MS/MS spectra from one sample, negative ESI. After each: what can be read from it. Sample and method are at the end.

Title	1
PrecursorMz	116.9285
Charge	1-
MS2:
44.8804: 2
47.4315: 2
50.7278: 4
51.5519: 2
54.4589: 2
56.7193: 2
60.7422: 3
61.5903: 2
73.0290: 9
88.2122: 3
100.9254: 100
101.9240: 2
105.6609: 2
Reads as inorganic or metal-containing ion. Retention time: 7.8 min. Energy setting: 35.

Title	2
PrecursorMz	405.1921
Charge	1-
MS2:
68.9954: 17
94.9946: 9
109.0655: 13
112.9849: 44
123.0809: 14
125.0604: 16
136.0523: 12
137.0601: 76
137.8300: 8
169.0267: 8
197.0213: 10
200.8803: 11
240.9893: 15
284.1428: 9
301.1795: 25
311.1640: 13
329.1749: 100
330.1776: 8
C22H29O7-; most likely C21H28O5 as [M+HCOO]-. No structure assigned. Likely class: Steroids and steroid derivatives. Retention time: 7.8 min. Energy setting: 35.
Peak formulas, by exact mass: m/z 109.0655 C7H9O-; m/z 123.0809 C8H11O-; m/z 125.0604 C7H9O2-; m/z 136.0523 C8H8O2-•; m/z 137.0601 C8H9O2-; m/z 301.1795 C19H25O3-; m/z 311.1640 C20H23O3- (loss of C2H6O4); m/z 329.1749 C20H25O4- (loss of C2H4O3)
Chance of each structure for C21H28O5 [M+HCOO]-: CC12CCC(O)=CC1=CCC1C2C(=O)CC2(C)C1CCC2(O)C(=O)CO, p=0.30; CC12CC(=O)C3C(CCC4=CC(=O)CCC43C)C1CCC(O)(CO)C2=O, p=0.12; CC12C(=O)CC(=O)C=C1CCC1C2CCC2(C)C1CCC2(O)C(=O)CO, p=0.09; CC12C(=O)C=CCC1CCC1C2C(=O)CC2(C)C1CCC2(O)C(=O)CO, p=0.05; not listed, p=0.44

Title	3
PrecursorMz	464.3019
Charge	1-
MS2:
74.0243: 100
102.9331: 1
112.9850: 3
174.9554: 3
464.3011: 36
Likely glycocholic acid, CC(CCC(=O)NCC(=O)O)C1CCC2C3C(O)CC4CC(O)CCC4(C)C3CC(O)C12C or a close isomer (C26H43NO6, [M-H]-). Likely class: Steroids and steroid derivatives. Retention time: 7.8 min. Energy setting: 35.
Peak formulas, by exact mass: m/z 74.0243 C2H4NO2-; m/z 464.3011 C26H42NO6- precursor
Chance of each structure for C26H43NO6 [M-H]-: glycohyocholic acid, CC(CCC(=O)NCC(=O)O)C1CCC2C3C(O)C(O)C4CC(O)CCC4(C)C3CCC12C, p=0.09; glycocholic acid, CC(CCC(=O)NCC(=O)O)C1CCC2C3C(O)CC4CC(O)CCC4(C)C3CC(O)C12C, p=0.06; CC(CCC(=O)NCC(=O)O)C1CCC2C3CC(O)C4CC(O)CCC4(C)C3CC(O)C12C, p=0.06; CC(CCC(=O)NCC(=O)O)C1CCC2C3(O)CCC4CC(O)CCC4(C)C3CC(O)C12C, p=0.05; not listed, p=0.74

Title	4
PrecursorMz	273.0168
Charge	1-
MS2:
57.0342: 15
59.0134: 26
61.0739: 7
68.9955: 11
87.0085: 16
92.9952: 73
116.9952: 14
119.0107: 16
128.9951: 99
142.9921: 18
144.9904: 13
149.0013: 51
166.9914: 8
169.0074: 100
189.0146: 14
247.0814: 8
No confident formula. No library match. Retention time: 7.8 min. Energy setting: 35.

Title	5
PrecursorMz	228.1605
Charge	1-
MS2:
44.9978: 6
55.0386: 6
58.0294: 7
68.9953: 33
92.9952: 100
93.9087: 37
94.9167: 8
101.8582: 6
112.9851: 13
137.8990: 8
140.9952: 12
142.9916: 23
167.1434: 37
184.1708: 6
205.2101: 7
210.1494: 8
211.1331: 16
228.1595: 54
C12H22NO3-; most likely C12H23NO3 as [M-H]-. No structure assigned. Some main peaks are unassigned, so the spectrum may be mixed. Retention time: 7.9 min. Energy setting: 35.

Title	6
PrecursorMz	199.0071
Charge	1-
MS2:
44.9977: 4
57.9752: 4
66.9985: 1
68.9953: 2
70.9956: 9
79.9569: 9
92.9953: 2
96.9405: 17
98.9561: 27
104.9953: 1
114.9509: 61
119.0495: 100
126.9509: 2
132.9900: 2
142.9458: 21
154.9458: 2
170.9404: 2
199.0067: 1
C8H7O4S-; most likely C8H8O4S as [M-H]-. No structure assigned. Some main peaks are unassigned, so the spectrum may be mixed. The spectrum may be mixed. Retention time: 7.9 min. Energy setting: 35.

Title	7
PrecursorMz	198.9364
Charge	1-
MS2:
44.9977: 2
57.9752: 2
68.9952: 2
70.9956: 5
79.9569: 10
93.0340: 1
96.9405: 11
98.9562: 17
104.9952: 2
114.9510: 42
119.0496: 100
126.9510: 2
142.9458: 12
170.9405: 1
Reads as inorganic or metal-containing ion. A better scan would help confirm this. The spectrum may be mixed. Retention time: 7.9 min. Energy setting: 35.

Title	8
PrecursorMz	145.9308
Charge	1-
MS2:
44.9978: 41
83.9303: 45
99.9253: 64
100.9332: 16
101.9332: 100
Reads as inorganic or metal-containing ion. Retention time: 8.0 min. Energy setting: 35.

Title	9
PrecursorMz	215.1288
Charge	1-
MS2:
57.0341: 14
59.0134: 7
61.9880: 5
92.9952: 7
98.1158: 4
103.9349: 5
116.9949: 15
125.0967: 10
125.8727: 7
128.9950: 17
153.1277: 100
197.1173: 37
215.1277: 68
Likely Undecanedioic acid, O=C(O)CCCCCCCCCC(=O)O (C11H20O4, [M-H]-). Likely class: Fatty Acyls. Retention time: 8.1 min. Energy setting: 35.
Peak formulas, by exact mass: m/z 57.0341 C3H5O-; m/z 59.0134 C2H3O2- acetate or sugar cross-ring ion; m/z 125.0967 C8H13O- (loss of C3H6O3); m/z 153.1277 C10H17O- (loss of CH2O3); m/z 197.1173 C11H17O3- (loss of H2O); m/z 215.1277 C11H19O4- precursor
Chance of each structure for C11H20O4 [M-H]-: Undecanedioic acid, O=C(O)CCCCCCCCCC(=O)O, p=0.71; not listed, p=0.29

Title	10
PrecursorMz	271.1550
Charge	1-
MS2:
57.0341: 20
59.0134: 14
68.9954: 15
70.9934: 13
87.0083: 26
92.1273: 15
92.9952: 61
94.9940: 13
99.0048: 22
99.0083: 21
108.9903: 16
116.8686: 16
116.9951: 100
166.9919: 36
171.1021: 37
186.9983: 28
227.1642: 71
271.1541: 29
The ion is C14H23O5-. A better scan would help confirm this. Some main peaks are unassigned, so the spectrum may be mixed. The spectrum may be mixed. Retention time: 8.1 min. Energy setting: 35.

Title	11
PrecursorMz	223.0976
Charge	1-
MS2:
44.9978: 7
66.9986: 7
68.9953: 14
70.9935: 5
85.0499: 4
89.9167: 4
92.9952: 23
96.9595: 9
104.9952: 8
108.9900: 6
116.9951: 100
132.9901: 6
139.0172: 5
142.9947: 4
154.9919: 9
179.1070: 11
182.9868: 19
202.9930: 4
Tentative composition C12H15O4-. Some main peaks are unassigned, so the spectrum may be mixed. The spectrum may be mixed. Retention time: 8.1 min. Energy setting: 35.

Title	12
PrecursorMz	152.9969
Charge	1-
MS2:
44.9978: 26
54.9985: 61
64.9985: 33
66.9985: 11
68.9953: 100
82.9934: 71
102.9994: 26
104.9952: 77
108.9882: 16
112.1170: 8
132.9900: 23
C5HF4O-; most likely C5H2F4O as [M-H]-. No structure assigned. Retention time: 8.1 min. Energy setting: 35.
Peak formulas, by exact mass: m/z 54.9985 C3F- (loss of C2HF3O); m/z 66.9985 C4F- (loss of CHF3O); m/z 68.9953 CF3- (loss of C4HFO); m/z 82.9934 C4FO- (loss of CHF3); m/z 102.9994 C4HF2O- (loss of CF2); m/z 104.9952 C4F3- (loss of CHFO); m/z 132.9900 C5F3O- (loss of HF)
Chance of each structure for C5H2F4O [M-H]-: 2-fluoro-5-(trifluoromethyl)furan, Fc1ccc(C(F)(F)F)o1, p=0.11; O=C(CC#CF)C(F)(F)F (in silico), p=0.03; not listed, p=0.86

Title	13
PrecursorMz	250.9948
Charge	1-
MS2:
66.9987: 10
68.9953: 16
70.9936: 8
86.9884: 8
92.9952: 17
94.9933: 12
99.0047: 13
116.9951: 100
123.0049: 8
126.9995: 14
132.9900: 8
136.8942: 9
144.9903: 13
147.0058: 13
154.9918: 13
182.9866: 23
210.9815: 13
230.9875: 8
Tentative composition C7H2F7O2-. Retention time: 8.2 min. Energy setting: 35.
Peak formulas, by exact mass: m/z 66.9987 C4F-; m/z 68.9953 CF3-; m/z 70.9936 C3FO-; m/z 86.9884 C3FO2-; m/z 92.9952 C3F3-; m/z 99.0047 C5HF2-; m/z 116.9951 C5F3-; m/z 132.9900 C5F3O-; m/z 144.9903 C3HF4O2-; m/z 154.9918 C5F5- (loss of C2H2F2O2); m/z 230.9875 C7HF6O2- (loss of HF)

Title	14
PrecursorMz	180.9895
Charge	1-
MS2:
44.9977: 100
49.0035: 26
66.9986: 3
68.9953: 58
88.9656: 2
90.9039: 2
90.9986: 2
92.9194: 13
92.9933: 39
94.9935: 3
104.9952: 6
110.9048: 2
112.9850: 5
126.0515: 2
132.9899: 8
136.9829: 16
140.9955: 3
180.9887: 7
The ion is C4F7-. Another ion of the same compound would help confirm this. Some main peaks are unassigned, so the spectrum may be mixed. Retention time: 8.2 min. Energy setting: 35.

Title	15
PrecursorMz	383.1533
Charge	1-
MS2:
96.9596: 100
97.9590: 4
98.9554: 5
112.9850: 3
C19H27O6S-; most likely C19H28O6S as [M-H]-. No structure assigned. Likely class: Steroids and steroid derivatives. Retention time: 8.2 min. Energy setting: 35.
Peak formulas, by exact mass: m/z 96.9596 HO4S-
Chance of each structure for C19H28O6S [M-H]-: 3beta-sulfooxy-16alpha-hydroxy-androst-5-en-17-one, CC12CCC3C(CC=C4CC(OS(=O)(=O)O)CCC43C)C1CC(O)C2=O, p=0.22; CC12CCC3C(C(O)C=C4CC(OS(=O)(=O)O)CCC43C)C1CCC2=O, p=0.09; CC12CCC3C(CC=C4CC(O)(OS(=O)(=O)O)CCC43C)C1CCC2=O, p=0.05; 11-ketoetiocholanolone sulfate, CC12CC(=O)C3C(CCC4CC(OS(=O)(=O)O)CCC43C)C1CCC2=O, p=0.05; 19-hydroxy-17-oxoandrost-5-en-3-yl sulfuric acid, CC12CCC3C(CC=C4CC(OS(=O)(=O)O)CCC43CO)C1CCC2=O, p=0.04; not listed, p=0.55

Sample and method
Organism: Homo sapiens
Acquired on: Thermo Orbitrap Fusion Lumos Tribrid
Preparation in this study: Bone marrow serum, untargeted LC-MS on Orbitrap Fusion Lumos, HILIC and reversed-phase columns, positive and negative ionisation.
This injection: clinical group: leukemia, long-term responder to CD19 CAR T therapy; time: day 28 after CAR T infusion; treatment: CD19 CAR T cell therapy; method: reversed-phase negative; material: bone marrow serum
Project: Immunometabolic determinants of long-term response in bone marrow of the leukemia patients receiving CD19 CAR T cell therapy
